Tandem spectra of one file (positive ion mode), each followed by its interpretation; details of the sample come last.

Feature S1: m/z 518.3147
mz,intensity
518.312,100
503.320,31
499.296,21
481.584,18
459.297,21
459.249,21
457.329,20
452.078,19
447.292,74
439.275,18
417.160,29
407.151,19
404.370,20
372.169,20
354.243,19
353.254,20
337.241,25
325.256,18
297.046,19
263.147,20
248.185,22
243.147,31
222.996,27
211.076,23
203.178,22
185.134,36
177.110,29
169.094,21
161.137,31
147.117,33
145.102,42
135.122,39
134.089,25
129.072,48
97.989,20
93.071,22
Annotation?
Small ions: 147.117 C11H15+, 145.102 C11H13+. It comes off at 266 s.

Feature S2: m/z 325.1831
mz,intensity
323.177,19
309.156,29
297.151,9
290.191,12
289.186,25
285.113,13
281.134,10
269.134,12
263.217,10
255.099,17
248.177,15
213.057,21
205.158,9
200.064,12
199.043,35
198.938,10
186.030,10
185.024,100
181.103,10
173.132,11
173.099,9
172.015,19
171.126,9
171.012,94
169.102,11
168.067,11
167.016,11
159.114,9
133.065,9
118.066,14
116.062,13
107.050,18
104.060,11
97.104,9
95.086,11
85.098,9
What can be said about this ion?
Ion formula probably C18H29O3S+. It comes off at 258 s.

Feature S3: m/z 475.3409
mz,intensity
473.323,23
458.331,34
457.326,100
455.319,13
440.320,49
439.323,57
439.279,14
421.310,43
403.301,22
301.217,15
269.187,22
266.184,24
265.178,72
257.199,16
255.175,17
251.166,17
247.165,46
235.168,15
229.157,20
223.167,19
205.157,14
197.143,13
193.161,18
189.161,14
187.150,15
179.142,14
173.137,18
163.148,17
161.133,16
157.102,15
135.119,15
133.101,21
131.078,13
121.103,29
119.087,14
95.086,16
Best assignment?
Ion formula probably C29H47O5+. A better scan would help confirm this. It comes off at 255 s.

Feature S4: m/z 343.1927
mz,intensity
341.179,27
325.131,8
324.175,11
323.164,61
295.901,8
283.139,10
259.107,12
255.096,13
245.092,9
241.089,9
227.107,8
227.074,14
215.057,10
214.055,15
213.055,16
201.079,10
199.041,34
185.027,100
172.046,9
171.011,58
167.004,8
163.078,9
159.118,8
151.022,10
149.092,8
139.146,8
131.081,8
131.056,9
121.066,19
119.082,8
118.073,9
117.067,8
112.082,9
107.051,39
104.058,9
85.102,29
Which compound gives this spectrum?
Ion formula probably C18H31O4S+. (p = 0.60). It comes off at 267 s.
Annotated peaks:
  324.175 C18H28O3S+•
  241.089 C12H17O3S+
  227.074 C11H15O3S+
  199.041 C9H11O3S+
  185.027 C8H9O3S+
  171.011 C7H7O3S+
  163.078 C7H15O2S+
  159.118 C12H15+
  85.102 C6H13+

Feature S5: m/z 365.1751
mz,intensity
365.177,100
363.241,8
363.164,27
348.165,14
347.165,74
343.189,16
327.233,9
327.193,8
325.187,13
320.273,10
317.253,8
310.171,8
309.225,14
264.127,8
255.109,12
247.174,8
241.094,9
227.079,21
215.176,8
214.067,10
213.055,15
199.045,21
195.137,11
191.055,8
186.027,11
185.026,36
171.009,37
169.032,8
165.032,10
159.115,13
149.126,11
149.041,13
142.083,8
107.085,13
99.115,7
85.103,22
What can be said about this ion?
Ion formula probably C18H30NaO4S+. Another ion of the same compound would help confirm this. It comes off at 266 s.

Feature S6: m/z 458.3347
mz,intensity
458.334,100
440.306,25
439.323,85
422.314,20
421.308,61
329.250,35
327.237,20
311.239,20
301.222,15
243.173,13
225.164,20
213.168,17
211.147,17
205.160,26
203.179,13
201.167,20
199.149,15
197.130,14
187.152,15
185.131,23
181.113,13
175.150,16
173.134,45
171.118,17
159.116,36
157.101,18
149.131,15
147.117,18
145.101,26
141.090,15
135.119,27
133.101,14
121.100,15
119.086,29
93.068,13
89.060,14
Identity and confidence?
Ion formula probably C29H45O4+. What was isolated is the M+1 isotope of that ion. (p = 0.70). It comes off at 258 s.

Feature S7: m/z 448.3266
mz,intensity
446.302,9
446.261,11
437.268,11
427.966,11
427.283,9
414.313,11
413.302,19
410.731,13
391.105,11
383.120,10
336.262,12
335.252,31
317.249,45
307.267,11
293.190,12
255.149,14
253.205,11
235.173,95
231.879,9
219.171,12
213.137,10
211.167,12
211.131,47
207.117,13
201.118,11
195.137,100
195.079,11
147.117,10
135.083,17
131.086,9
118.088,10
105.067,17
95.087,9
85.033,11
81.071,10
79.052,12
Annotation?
Ion formula probably C23H46NO7+. Some main peaks are unassigned, so the spectrum may be mixed. It comes off at 260 s.

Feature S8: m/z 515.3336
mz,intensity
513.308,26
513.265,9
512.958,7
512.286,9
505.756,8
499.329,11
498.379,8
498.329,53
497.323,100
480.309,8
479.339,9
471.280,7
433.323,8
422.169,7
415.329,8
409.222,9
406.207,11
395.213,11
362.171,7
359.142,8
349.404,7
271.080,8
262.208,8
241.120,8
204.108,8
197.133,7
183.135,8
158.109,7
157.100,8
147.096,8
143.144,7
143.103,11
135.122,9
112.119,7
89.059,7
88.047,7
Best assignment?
Ion formula probably C29H48NaO6+. (p = 0.63). It comes off at 259 s.
Annotated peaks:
  498.329 C29H47NaO5+•
  497.323 C29H46NaO5+ (H2O lost)
  479.339 C28H47O6+ (CHNa lost)
  241.120 C14H18NaO2+
  197.133 C15H17+
  183.135 C9H20NaO2+
  157.100 C12H13+

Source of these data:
Organism: Homo sapiens
Instrument: maXis
Study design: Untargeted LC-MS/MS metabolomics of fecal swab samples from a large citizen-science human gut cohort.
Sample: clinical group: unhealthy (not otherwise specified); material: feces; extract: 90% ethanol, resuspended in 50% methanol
Study: AmericanGut3K dataset
